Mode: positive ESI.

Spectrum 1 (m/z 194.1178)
STRONG (over 10%): 194.1176 [precursor], 135.0441 [C8H7O2+ (C3H9N lost)], 58.0656 [C3H8N+ (C8H8O2 lost)]. WEAK (up to 10%): 107.0491 [C7H7O+ (C4H9NO lost)].
-> Ion C11H16NO2+, likely [M]+ of C11H16NO2; structure open. tR 3 s.
Structure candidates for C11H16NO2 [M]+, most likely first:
(4-carboxyphenyl)methyl-trimethylazanium, C[N+](C)(C)Cc1ccc(C(=O)O)cc1, p=0.51
(3-carboxyphenyl)methyl-trimethylazanium, C[N+](C)(C)Cc1cccc(C(=O)O)c1, p=0.06
not listed, p=0.43

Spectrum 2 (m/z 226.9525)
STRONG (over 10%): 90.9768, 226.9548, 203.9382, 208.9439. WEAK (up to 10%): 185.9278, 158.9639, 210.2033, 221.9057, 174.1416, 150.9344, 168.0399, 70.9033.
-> Likely inorganic or metal-containing ion. tR 4 s.

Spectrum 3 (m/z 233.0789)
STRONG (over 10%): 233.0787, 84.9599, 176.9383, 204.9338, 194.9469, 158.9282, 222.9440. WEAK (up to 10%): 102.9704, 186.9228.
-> Likely inorganic or metal-containing ion. tR 14 s.

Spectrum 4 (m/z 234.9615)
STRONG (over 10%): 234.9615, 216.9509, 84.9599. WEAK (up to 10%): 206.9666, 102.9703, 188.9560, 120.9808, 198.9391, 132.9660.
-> Likely inorganic or metal-containing ion. tR 14 s.

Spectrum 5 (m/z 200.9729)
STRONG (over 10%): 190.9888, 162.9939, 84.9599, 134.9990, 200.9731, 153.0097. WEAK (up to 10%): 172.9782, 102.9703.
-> Likely calcium adduct ion: CaC8H3NO3+. tR 15 s.

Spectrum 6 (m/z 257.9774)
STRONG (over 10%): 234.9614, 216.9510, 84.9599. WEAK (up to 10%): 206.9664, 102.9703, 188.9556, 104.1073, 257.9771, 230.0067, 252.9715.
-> Likely inorganic or metal-containing ion. tR 15 s.

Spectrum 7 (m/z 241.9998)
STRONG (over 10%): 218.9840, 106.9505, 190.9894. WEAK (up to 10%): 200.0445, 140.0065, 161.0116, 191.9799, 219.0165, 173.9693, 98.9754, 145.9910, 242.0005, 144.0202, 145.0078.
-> Likely inorganic or metal-containing ion. A better scan would help confirm this. tR 15 s.

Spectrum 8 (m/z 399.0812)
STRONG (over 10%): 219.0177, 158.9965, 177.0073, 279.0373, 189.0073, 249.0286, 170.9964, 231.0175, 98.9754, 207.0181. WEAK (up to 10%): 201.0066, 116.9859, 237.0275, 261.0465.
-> Likely metal adduct ion. tR 16 s.

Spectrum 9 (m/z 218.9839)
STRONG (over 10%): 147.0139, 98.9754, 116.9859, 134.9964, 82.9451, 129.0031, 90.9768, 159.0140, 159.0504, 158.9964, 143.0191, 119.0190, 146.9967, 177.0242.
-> Likely inorganic or metal-containing ion. A better scan would help confirm this. tR 16 s.

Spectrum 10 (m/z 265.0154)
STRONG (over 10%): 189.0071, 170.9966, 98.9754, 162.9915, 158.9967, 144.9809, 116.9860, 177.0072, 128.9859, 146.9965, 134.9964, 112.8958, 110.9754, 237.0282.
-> Likely calcium adduct ion: CaC12H10O3Na+. tR 16 s.

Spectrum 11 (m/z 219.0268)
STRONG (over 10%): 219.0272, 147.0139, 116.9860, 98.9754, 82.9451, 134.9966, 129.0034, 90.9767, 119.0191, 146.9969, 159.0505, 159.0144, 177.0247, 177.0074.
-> Not annotated. tR 16 s.

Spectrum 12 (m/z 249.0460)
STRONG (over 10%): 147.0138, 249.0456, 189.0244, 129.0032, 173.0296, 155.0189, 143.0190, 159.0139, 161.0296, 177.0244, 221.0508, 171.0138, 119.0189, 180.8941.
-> Precursor loses CO to 221.0508, C2H4O2 to 189.0244. tR 17 s.

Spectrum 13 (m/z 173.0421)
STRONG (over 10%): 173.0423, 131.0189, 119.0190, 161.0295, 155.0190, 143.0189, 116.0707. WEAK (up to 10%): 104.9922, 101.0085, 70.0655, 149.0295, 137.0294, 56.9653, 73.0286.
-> Small ions: 73.0286 C3H5O2+. tR 17 s.

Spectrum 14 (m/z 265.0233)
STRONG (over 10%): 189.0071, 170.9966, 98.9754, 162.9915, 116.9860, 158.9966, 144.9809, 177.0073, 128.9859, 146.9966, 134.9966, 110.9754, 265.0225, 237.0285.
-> Likely calcium adduct ion: CaC7H13O8+. tR 19 s.

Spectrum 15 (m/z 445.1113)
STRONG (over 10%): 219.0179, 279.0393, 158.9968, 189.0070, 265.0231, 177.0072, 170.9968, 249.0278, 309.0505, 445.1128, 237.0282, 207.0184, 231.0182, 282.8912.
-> Likely metal adduct ion. tR 19 s.

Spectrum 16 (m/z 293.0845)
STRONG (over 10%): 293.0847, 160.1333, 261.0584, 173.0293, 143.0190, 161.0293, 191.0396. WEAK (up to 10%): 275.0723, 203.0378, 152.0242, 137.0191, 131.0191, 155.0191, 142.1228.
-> Precursor loses CH4O to 261.0584. tR 21 s.

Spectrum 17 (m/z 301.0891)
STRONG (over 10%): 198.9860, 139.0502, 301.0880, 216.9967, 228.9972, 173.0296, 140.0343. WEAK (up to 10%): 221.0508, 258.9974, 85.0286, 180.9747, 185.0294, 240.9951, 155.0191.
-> Small ions: 140.0343 C6H6NO3+, 139.0502 C6H7N2O2+, 85.0286 C4H5O2+. tR 22 s.

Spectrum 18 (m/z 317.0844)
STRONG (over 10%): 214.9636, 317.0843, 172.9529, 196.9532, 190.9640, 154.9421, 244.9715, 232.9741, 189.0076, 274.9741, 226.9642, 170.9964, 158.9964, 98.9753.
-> The ion is C11H18NaO9+. This ion alone may not settle the call. Much of the strong signal is not assigned to this ion. tR 22 s.

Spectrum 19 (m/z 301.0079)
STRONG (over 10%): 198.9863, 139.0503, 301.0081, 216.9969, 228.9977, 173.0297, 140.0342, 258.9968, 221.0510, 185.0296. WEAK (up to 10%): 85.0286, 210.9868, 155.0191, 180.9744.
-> Precursor loses C2H2O to 258.9968, SO3 to 221.0510. Small ions: 85.0286 C4H5O2+. tR 23 s.

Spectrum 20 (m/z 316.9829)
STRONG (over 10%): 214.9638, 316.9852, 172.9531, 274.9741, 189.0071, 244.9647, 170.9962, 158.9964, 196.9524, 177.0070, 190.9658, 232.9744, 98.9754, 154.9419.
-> Likely inorganic or metal-containing ion. tR 24 s.

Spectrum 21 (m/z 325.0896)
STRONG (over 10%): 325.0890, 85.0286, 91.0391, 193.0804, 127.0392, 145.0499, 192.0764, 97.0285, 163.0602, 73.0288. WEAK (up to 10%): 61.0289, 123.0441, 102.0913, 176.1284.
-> Small ions: 163.0602 C6H11O5+, 145.0499 C6H9O4+, 127.0392 C6H7O3+, 123.0441 C7H7O2+, 102.0913 C5H12NO+, 97.0285 C5H5O2+, 91.0391 C3H7O3+, 85.0286 C4H5O2+, 73.0288 C3H5O2+, 61.0289 C2H5O2+. tR 25 s.

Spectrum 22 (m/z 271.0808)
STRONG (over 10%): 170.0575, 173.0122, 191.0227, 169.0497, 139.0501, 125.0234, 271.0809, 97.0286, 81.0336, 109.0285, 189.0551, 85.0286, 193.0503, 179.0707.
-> Precursor loses C6H10O4 to 125.0234, C6H10O5 to 109.0285. Small ions: 169.0497 C8H9O4+, 139.0501 C6H7N2O2+, 125.0234 C6H5O3+, 109.0285 C6H5O2+, 97.0286 C5H5O2+, 85.0286 C4H5O2+, 81.0336 C5H5O+. tR 26 s.

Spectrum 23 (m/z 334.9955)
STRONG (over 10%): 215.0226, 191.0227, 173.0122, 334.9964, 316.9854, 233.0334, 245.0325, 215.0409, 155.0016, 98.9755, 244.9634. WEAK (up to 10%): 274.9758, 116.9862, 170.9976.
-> Precursor loses H2O to 316.9854. tR 27 s.

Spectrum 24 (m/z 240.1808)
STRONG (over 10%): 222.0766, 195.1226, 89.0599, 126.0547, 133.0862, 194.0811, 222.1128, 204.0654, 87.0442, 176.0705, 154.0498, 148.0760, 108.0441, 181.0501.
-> The ion is C10H26NO5+. A better scan would help confirm this. tR 28 s.

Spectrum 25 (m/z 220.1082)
STRONG (over 10%): 176.1184 [C10H14N3+ (CO2 lost)], 95.0604 [C5H7N2+ (C6H7NO2 lost)], 90.0550 [C3H8NO2+ (C8H6N2 lost)], 94.0652 [C6H8N+ (C5H6N2O2 lost)], 82.0653 [C5H8N+ (C6H6N2O2 lost)]. WEAK (up to 10%): 132.0809 [C9H10N+ (C2H4N2O2 lost)], 202.1072, 184.0965, 83.0606 [C4H7N2+ (C7H7NO2 lost)], 159.0915, 174.1131, 149.1075, 202.0501, 116.0343.
-> Ion C11H14N3O2+, likely [M+H]+ of C11H13N3O2; structure open. tR 28 s.

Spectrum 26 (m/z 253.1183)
STRONG (over 10%): 253.1186 [precursor], 139.0502 [C6H7N2O2+ (C6H10O2 lost)], 97.0649 [C6H9O+ (C6H8N2O3 lost)]. WEAK (up to 10%): 191.0229, 173.0124, 235.0725, 121.0398 [C6H5N2O+ (C6H12O3 lost)], 69.0702 [C5H9+ (C7H8N2O4 lost)], 73.0652 [C4H9O+ (C8H8N2O3 lost)], 235.1071 [C12H15N2O3+ (H2O lost)], 177.0657 [C9H9N2O2+ (C3H8O2 lost)], 189.0563, 109.0286.
-> Ion C12H17N2O4+, likely [M+H]+ of C12H16N2O4; structure open. tR 29 s.

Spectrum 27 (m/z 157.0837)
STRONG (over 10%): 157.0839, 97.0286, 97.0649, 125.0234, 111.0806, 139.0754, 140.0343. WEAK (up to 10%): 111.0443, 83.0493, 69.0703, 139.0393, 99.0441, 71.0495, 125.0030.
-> Ion formula probably C6H14NaO3+. The call may need more than this one scan. tR 30 s.

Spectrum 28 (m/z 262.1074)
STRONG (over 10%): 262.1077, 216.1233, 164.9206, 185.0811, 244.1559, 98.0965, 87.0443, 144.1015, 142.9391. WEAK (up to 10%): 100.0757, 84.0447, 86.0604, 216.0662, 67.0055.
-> Ion formula probably C14H16NO4+. A better scan would help confirm this. tR 31 s.

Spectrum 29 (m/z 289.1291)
STRONG (over 10%): 289.1291 [precursor], 230.0815 [C13H12NO3+ (CH5N3 lost)], 135.0442 [C8H7O2+ (C6H10N4O lost)], 191.0587 [C10H9NO3+•], 139.0390 [C7H7O3+ (C7H10N4 lost)], 123.0443 [C7H7O2+ (C7H10N4O lost)], 212.0704 [C13H10NO2+ (CH7N3O lost)], 257.1117, 151.0395 [C8H7O3+ (C6H10N4 lost)]. WEAK (up to 10%): 271.1193 [C14H15N4O2+ (H2O lost)], 127.0391 [C6H7O3+ (C8H10N4 lost)], 209.0702 [C13H9N2O+ (CH8N2O2 lost)], 271.0162, 111.0446 [C6H7O2+ (C8H10N4O lost)].
-> Ion formula probably C14H17N4O3+. A better scan would help confirm this. tR 32 s.

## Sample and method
Species: Homo sapiens
Mass spectrometer: Q Exactive
Extract: ethanol-water (1:1)
Material: skin swab
Treatment: bacteriophage therapy with antibiotics
Clinical group: Staphylococcus aureus device infection
Time: day 5
Method: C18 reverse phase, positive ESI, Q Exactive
Project: Bacteriophage
Accession: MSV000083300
